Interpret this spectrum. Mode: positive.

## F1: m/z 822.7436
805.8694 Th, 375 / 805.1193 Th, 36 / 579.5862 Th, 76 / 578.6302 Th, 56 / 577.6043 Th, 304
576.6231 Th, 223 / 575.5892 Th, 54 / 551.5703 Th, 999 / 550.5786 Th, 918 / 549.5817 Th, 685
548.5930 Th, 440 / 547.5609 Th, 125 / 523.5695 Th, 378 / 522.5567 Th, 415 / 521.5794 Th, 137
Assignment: Tentative composition C51H98NO6+. The selected precursor is its M+2 isotope peak. Retention time: 27.2 min.

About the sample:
Species: Homo sapiens
Acquired on: LTQ Orbitrap Velos
Study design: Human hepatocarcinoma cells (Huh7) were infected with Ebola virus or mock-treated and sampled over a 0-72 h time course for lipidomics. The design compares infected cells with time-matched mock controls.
Sample: time: 72 h; extract: chloroform/methanol lipid phase (MPLEx); method: lipidomics LC-MS/MS positive mode, LTQ Orbitrap Velos; material: hepatocarcinoma cell line cells; treatment: mock infection (no virus)
Data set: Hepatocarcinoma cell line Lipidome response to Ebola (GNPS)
